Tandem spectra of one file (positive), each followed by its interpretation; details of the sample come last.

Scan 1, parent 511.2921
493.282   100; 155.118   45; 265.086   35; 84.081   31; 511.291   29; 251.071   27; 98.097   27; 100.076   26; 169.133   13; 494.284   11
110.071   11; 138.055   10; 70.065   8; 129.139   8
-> Likely formula C28H38N4O5 ([M+H]+, ion C28H39N4O5+). Confidence 0.75. Retention 27 s.
Fragment ions: 511.291: C28H39N4O5+ (precursor); 493.282: C28H37N4O4+; 265.086: C17H13O3+; 251.071: C16H11O3+; 169.133: C9H17N2O+; 155.118: C8H15N2O+; 138.055: C7H8NO2+; 129.139: C7H17N2+; 110.071: C5H8N3+; 100.076: C5H10NO+; 98.097: C6H12N+; 84.081: C5H10N+; 70.065: C4H8N+

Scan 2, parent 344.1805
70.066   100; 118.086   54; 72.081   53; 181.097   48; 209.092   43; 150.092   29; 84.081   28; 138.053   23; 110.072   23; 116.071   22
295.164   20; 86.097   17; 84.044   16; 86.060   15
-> [M+H]+ of C15H25N3O6; probably Glu-Val-Pro, CC(C)C(NC(=O)C(N)CCC(=O)O)C(=O)N1CCCC1C(=O)O or a near isomer. Confidence 0.70. Retention 28 s.
Fragment ions: 209.092: C10H13N2O3+; 181.097: C9H13N2O2+; 150.092: C9H12NO+; 118.086: C5H12NO2+; 116.071: C5H10NO2+; 110.072: C5H8N3+; 86.097: C5H12N+; 86.060: C4H8NO+; 84.081: C5H10N+; 84.044: C4H6NO+; 72.081: C4H10N+; 70.066: C4H8N+
Chance of each structure for C15H25N3O6 [M+H]+: Glu-Val-Pro, CC(C)C(NC(=O)C(N)CCC(=O)O)C(=O)N1CCCC1C(=O)O (70%); Glu-Pro-Val, CC(C)C(NC(=O)C1CCCN1C(=O)C(N)CCC(=O)O)C(=O)O (4%); something else (26%)

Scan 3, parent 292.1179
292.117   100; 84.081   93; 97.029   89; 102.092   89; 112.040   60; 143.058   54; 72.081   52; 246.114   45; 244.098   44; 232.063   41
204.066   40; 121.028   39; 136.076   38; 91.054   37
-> Ion formula probably C15H18NO5+. This spectrum alone may not be enough to confirm it. Confidence 0.80. Retention 28 s.
Fragment ions: 292.117: C15H18NO5+ (precursor); 246.114: C14H16NO3+; 244.098: C14H14NO3+; 204.066: C11H10NO3+; 136.076: C8H10NO+; 121.028: C7H5O2+; 112.040: C5H6NO2+; 102.092: C5H12NO+; 97.029: C5H5O2+; 91.054: C7H7+; 84.081: C5H10N+; 72.081: C4H10N+

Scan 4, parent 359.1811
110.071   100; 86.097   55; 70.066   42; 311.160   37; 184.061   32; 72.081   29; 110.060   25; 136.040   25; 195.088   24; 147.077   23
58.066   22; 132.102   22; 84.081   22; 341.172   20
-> Ion formula C16H27N2O7+; adduct and structure open. Confidence 0.92. Retention 29 s.
Fragment ions: 341.172: C16H25N2O6+; 311.160: C15H23N2O5+; 195.088: C10H13NO3+•; 184.061: C8H10NO4+; 147.077: C5H11N2O3+; 136.040: C7H6NO2+; 132.102: C6H14NO2+; 110.060: C6H8NO+; 86.097: C5H12N+; 84.081: C5H10N+; 72.081: C4H10N+; 70.066: C4H8N+; 58.066: C3H8N+

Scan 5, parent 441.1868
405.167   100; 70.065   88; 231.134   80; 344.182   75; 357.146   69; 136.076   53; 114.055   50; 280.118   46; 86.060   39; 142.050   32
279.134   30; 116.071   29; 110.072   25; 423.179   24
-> Ion formula probably C20H29N2O9+. Confidence 0.54. Retention 29 s.
Fragment ions: 405.167: C20H25N2O7+; 357.146: C19H21N2O5+; 344.182: C17H28O7+•; 280.118: C14H18NO5+; 279.134: C14H19N2O4+; 231.134: C10H19N2O4+; 142.050: C6H8NO3+; 136.076: C8H10NO+; 116.071: C5H10NO2+; 114.055: C5H8NO2+; 86.060: C4H8NO+; 70.065: C4H8N+
Chance of each structure for C20H28N2O9 [M+H]+: NC(Cc1ccc(O)cc1)C(=O)N1CCCC1C(=O)OCC1OC(O)C(O)C(O)C1O (20%); something else (80%)

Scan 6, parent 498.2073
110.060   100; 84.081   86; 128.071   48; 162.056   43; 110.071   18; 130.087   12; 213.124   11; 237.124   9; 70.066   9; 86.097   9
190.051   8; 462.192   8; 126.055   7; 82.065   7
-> Low-mass fragments fit 130.087 C6H12NO2+, 128.071 C6H10NO2+, 126.055 C6H8NO2+, 110.071 C5H8N3+, 110.060 C6H8NO+, 86.097 C5H12N+, 84.081 C5H10N+, 82.065 C5H8N+, 70.066 C4H8N+. Tentative formulas, best first: C22H32N3O10+, score 0.08. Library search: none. Retention 30 s.

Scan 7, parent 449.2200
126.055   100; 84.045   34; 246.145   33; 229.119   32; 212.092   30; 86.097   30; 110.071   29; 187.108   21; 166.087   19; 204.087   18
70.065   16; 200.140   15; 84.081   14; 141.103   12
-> Tentative formulas, best first: C22H30FN4O5+, score 0.83. Top candidate: [M+H]+ of C22H29FN4O5. Assuming C22H30FN4O5+: fragments: 246.145 C10H20N3O4+, 229.119 C10H17N2O4+, 212.092 C10H14NO4+, 204.087 C8H14NO5+, 200.140 C9H18N3O2+, 187.108 C8H15N2O3+, 141.103 C7H13N2O+, 126.055 C6H8NO2+, 110.071 C5H8N3+, 86.097 C5H12N+, 84.081 C5H10N+, 84.045 C4H6NO+, 70.065 C4H8N+. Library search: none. Retention 30 s.

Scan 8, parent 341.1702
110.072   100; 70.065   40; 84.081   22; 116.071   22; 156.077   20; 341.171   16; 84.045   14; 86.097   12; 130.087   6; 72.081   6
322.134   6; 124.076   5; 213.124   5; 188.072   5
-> Ion formula probably C16H25N2O6+. Retention 30 s.

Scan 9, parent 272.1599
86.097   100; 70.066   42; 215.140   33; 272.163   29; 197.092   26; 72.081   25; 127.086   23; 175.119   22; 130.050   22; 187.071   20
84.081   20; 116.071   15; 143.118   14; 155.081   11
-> Ion formula probably C12H22N3O4+. Confidence 0.74. Retention 32 s.
Fragment ions: 272.163: C12H22N3O4+ (precursor); 215.140: C10H19N2O3+; 197.092: C9H13N2O3+; 187.071: C7H11N2O4+; 155.081: C7H11N2O2+; 143.118: C7H15N2O+; 130.050: C5H8NO3+; 127.086: C6H11N2O+; 116.071: C5H10NO2+; 86.097: C5H12N+; 84.081: C5H10N+; 72.081: C4H10N+; 70.066: C4H8N+

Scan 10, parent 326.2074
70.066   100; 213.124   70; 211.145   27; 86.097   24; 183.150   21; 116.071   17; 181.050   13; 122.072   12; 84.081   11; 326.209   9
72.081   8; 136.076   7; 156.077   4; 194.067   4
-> Tentatively Ile-Pro-Pro, CCC(C)C(N)C(=O)N1CCCC1C(=O)N1CCCC1C(=O)O or a related isomer (C16H27N3O4, [M+H]+). Likely class: Polypeptides. Confidence 0.55. Retention 34 s.
Fragment ions: 326.209: C16H28N3O4+ (precursor); 213.124: C10H17N2O3+; 211.145: C11H19N2O2+; 183.150: C10H19N2O+; 181.050: C9H9O4+; 156.077: C6H10N3O2+; 136.076: C8H10NO+; 122.072: C6H8N3+; 116.071: C5H10NO2+; 86.097: C5H12N+; 84.081: C5H10N+; 72.081: C4H10N+; 70.066: C4H8N+
Chance of each structure for C16H27N3O4 [M+H]+: Ile-Pro-Pro, CCC(C)C(N)C(=O)N1CCCC1C(=O)N1CCCC1C(=O)O (55%); Leu-Pro-Pro, CC(C)CC(N)C(=O)N1CCCC1C(=O)N1CCCC1C(=O)O (13%); something else (32%)

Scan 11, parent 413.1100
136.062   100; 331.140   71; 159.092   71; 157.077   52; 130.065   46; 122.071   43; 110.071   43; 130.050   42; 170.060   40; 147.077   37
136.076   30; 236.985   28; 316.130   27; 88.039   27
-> Likely formula C16H20N4O7S ([M+H]+, ion C16H21N4O7S+). Likely class: Carboxylic acids and derivatives. Confidence 0.76. Retention 34 s.
Fragment ions: 331.140: C16H19N4O4+; 316.130: C16H18N3O4+; 159.092: C10H11N2+; 157.077: C10H9N2+; 147.077: C5H11N2O3+; 136.076: C8H10NO+; 130.065: C9H8N+; 130.050: C5H8NO3+; 122.071: C6H8N3+; 110.071: C5H8N3+; 88.039: C3H6NO2+
Chance of each structure for C16H20N4O7S [M+H]+: NC(=O)CCC(NC(=O)C(Cc1c[nH]c2ccccc12)NS(=O)(=O)O)C(=O)O (in silico) (15%); NC(=O)CCC(NC(=O)C(N)Cc1cn(S(=O)(=O)O)c2ccccc12)C(=O)O (in silico) (3%); something else (82%)

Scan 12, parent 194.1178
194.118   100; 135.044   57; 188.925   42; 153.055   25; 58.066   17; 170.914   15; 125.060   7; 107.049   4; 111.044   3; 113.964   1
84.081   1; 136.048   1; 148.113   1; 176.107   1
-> Tentatively (4-carboxyphenyl)methyl-trimethylazanium, C[N+](C)(C)Cc1ccc(C(=O)O)cc1 or a related isomer (C11H16NO2, [M]+). Retention 34 s.

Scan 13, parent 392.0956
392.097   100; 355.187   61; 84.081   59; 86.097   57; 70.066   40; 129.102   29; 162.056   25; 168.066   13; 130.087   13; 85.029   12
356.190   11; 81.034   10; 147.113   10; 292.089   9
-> Likely formula C16H19NO9 ([M+Na]+, ion C16H19NNaO9+). This ion alone may not settle the call. Confidence 0.92. Retention 35 s.
Fragment ions: 392.097: C16H19NNaO9+ (precursor); 168.066: C8H10NO3+; 162.056: C9H8NO2+; 130.087: C6H12NO2+; 86.097: C5H12N+; 85.029: C4H5O2+; 84.081: C5H10N+; 81.034: C5H5O+; 70.066: C4H8N+

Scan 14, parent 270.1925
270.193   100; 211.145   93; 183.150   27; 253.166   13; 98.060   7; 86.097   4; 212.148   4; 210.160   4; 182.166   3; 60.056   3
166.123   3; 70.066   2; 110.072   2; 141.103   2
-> Tentatively cyclo(L-Leu-Arg), CC(C)CC1NC(=O)C(CCCNC(=N)N)NC1=O or a related isomer (C12H23N5O2, [M+H]+). Likely class: Carboxylic acids and derivatives. Confidence 0.51. Retention 35 s.
Fragment ions: 270.193: C12H24N5O2+ (precursor); 253.166: C12H21N4O2+; 211.145: C11H19N2O2+; 183.150: C10H19N2O+; 98.060: C5H8NO+; 86.097: C5H12N+
Chance of each structure for C12H23N5O2 [M+H]+: cyclo(L-Leu-Arg), CC(C)CC1NC(=O)C(CCCNC(=N)N)NC1=O (36%); CCC(C)C1NC(=O)C(CCCNC(=N)N)NC1=O (in silico) (8%); something else (56%)

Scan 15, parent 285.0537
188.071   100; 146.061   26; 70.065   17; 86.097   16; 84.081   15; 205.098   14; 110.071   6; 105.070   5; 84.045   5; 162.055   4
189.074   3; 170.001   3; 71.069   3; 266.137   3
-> [M+H]+ of C11H12N2O5S, probably 3-(1H-indol-3-yl)-2-(sulfoamino)propanoic acid, O=C(O)C(Cc1c[nH]c2ccccc12)NS(=O)(=O)O. Confidence 0.73. Retention 36 s.
Fragment ions: 205.098: C11H13N2O2+ (piece *NC(Cc1c[nH]c2ccccc12)C(=O)O); 188.071: C11H10NO2+ (piece *C(Cc1c[nH]c2ccccc12)C(=O)O); 146.061: C9H8NO+; 105.070: C8H9+; 84.081: C5H10N+; 84.045: C4H6NO+; 70.065: C4H8N+
Chance of each structure for C11H12N2O5S [M+H]+: 3-(1H-indol-3-yl)-2-(sulfoamino)propanoic acid, O=C(O)C(Cc1c[nH]c2ccccc12)NS(=O)(=O)O (73%); something else (27%)

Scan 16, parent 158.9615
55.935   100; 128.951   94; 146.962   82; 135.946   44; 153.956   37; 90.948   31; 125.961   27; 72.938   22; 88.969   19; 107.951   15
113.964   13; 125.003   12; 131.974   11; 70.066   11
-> Likely inorganic or metal-containing ion. Confidence 0.80. Retention 36 s.

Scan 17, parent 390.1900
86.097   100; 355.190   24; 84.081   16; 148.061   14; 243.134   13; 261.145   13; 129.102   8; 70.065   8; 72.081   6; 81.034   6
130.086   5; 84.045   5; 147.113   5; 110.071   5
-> Low-mass fragments fit 147.113 C6H15N2O2+, 130.086 C6H12NO2+, 129.102 C6H13N2O+, 86.097 C5H12N+, 84.081 C5H10N+, 84.045 C4H6NO+, 81.034 C5H5O+, 72.081 C4H10N+, 70.065 C4H8N+. Formula: undetermined. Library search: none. Retention 36 s.

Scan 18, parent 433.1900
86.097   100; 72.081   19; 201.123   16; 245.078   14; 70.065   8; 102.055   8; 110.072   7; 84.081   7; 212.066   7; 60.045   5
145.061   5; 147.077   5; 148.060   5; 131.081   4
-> Low-mass fragments fit 110.072 C5H8N3+, 102.055 C4H8NO2+, 86.097 C5H12N+, 84.081 C5H10N+, 72.081 C4H10N+, 70.065 C4H8N+. Formula: undetermined. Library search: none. Retention 37 s.

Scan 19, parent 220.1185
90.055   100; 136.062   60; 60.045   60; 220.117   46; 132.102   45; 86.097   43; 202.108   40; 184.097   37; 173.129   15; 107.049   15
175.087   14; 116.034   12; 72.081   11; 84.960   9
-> Tentatively pantothenic acid, CC(C)(CO)C(O)C(=O)NCCC(=O)O (C9H17NO5, [M+H]+). Confidence 0.56. Retention 38 s.
Fragment ions: 220.117: C9H18NO5+ (precursor); 202.108: C9H16NO4+; 184.097: C9H14NO3+; 132.102: C6H14NO2+; 116.034: C4H6NO3+; 107.049: C7H7O+; 90.055: C3H8NO2+; 86.097: C5H12N+; 72.081: C4H10N+; 60.045: C2H6NO+
Chance of each structure for C9H17NO5 [M+H]+: pantothenic acid, CC(C)(CO)C(O)C(=O)NCCC(=O)O (56%); something else (44%)

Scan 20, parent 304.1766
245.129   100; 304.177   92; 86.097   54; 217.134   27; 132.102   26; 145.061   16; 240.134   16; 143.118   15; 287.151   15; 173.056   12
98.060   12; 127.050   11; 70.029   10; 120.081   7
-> [M+H]+ of C15H21N5O2; probably N=C(N)NCCCC1NC(=O)C(Cc2ccccc2)NC1=O or a near isomer. Likely class: Carboxylic acids and derivatives. Confidence 0.71. Retention 39 s.
Fragment ions: 304.177: C15H22N5O2+ (precursor); 287.151: C15H19N4O2+; 245.129: C14H17N2O2+; 217.134: C13H17N2O+; 143.118: C7H15N2O+; 132.102: C6H14NO2+; 127.050: C5H7N2O2+; 120.081: C8H10N+; 98.060: C5H8NO+; 86.097: C5H12N+; 70.029: C3H4NO+
Chance of each structure for C15H21N5O2 [M+H]+: N=C(N)NCCCC1NC(=O)C(Cc2ccccc2)NC1=O (71%); something else (29%)

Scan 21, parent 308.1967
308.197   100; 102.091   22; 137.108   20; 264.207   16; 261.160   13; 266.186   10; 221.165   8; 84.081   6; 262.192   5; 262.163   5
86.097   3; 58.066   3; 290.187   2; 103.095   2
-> Likely formula C16H25N3O3 ([M+H]+, ion C16H26N3O3+). A better scan would help confirm this. Confidence 0.71. Retention 39 s.
Fragment ions: 308.197: C16H26N3O3+ (precursor); 290.187: C16H24N3O2+; 266.186: C14H24N3O2+; 264.207: C15H26N3O+; 262.192: C15H24N3O+; 261.160: C15H21N2O2+; 221.165: C13H21N2O+; 137.108: C8H13N2+; 102.091: C5H12NO+; 86.097: C5H12N+; 84.081: C5H10N+; 58.066: C3H8N+

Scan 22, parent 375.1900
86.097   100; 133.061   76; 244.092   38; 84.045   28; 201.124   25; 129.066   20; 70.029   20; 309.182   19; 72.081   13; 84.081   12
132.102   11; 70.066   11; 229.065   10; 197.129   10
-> Low-mass fragments fit 132.102 C6H14NO2+, 129.066 C5H9N2O2+, 86.097 C5H12N+, 84.081 C5H10N+, 84.045 C4H6NO+, 72.081 C4H10N+, 70.066 C4H8N+, 70.029 C3H4NO+. Formula: undetermined. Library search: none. Retention 40 s.

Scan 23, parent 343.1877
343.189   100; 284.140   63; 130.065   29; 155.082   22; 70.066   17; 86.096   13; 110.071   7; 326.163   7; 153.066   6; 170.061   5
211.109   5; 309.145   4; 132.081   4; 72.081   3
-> Tentatively NC(N)=NCCCC1NC(=O)C(Cc2c[nH]c3ccccc23)NC1=O or a related isomer (C17H22N6O2, [M+H]+). Likely class: Indoles and derivatives. Confidence 0.54. Retention 47 s.
Fragment ions: 343.189: C17H23N6O2+ (precursor); 309.145: C16H17N6O+; 284.140: C16H18N3O2+; 170.061: C11H8NO+; 155.082: C7H11N2O2+; 153.066: C7H9N2O2+; 132.081: C9H10N+; 130.065: C9H8N+; 110.071: C5H8N3+; 86.096: C5H12N+; 72.081: C4H10N+; 70.066: C4H8N+
Chance of each structure for C17H22N6O2 [M+H]+: NC(N)=NCCCC1NC(=O)C(Cc2c[nH]c3ccccc23)NC1=O (54%); something else (46%)

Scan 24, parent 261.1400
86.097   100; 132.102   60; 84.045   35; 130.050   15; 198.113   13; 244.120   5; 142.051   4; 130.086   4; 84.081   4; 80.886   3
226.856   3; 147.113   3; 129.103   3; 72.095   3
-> Low-mass fragments fit 86.097 C5H12N+, 84.045 C4H6NO+. Formula: undetermined. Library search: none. Retention 55 s.

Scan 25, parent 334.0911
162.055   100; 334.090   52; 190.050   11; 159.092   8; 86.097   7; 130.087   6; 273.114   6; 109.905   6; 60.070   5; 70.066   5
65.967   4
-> Low-mass fragments fit 159.092 C10H11N2+, 130.087 C6H12NO2+, 86.097 C5H12N+. Tentative formulas, best first: C10H17N5O6P+, score 0.20; C16H16NO7+, score 0.17. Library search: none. Retention 64 s.

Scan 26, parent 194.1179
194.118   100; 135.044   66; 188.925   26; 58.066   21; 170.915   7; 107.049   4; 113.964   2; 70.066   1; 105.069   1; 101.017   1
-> Tentatively (4-carboxyphenyl)methyl-trimethylazanium, C[N+](C)(C)Cc1ccc(C(=O)O)cc1 or a related isomer (C11H16NO2, [M]+). Likely class: Benzene and substituted derivatives. Confidence 0.52. Retention 64 s.
Fragment ions: 194.118: C11H16NO2+ (precursor); 135.044: C8H7O2+; 107.049: C7H7O+; 58.066: C3H8N+
Chance of each structure for C11H16NO2 [M]+: (4-carboxyphenyl)methyl-trimethylazanium, C[N+](C)(C)Cc1ccc(C(=O)O)cc1 (43%); (3-carboxyphenyl)methyl-trimethylazanium, C[N+](C)(C)Cc1cccc(C(=O)O)c1 (3%); something else (54%)

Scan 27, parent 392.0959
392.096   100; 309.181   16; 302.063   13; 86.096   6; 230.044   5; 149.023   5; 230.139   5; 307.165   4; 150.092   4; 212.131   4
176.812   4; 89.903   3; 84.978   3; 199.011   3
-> Ion formula C16H19NNaO9+; adduct and structure open. This ion alone may not settle the call. Retention 65 s.

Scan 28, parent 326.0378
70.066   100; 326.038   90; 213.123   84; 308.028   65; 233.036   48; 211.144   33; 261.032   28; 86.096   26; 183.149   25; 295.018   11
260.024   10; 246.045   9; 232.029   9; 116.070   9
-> Tentatively Urothion, CSc1c(C(O)CO)sc2nc3nc(N)[nH]c(=O)c3nc12 (C11H11N5O3S2, [M+H]+). Confidence 0.70. Retention 69 s.
Fragment ions: 326.038: C11H12N5O3S2+ (precursor); 308.028: C11H10N5O2S2+; 261.032: C10H7N5O2S+•; 260.024: C10H6N5O2S+; 246.045: C10H8N5OS+; 233.036: C9H7N5OS+•; 232.029: C9H6N5OS+; 70.066: C4H8N+
Chance of each structure for C11H11N5O3S2 [M+H]+: Urothion, CSc1c(C(O)CO)sc2nc3nc(N)[nH]c(=O)c3nc12 (70%); something else (30%)

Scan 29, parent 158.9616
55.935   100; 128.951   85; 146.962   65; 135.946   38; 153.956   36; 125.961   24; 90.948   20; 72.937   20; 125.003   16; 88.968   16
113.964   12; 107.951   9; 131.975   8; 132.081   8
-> Likely inorganic or metal-containing ion. Confidence 0.80. Retention 72 s.

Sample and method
Organism: Mus musculus
MS platform: Q Exactive
Run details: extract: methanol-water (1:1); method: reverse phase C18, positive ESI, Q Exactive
Study: ABX 3D Mouse Plates 1-16
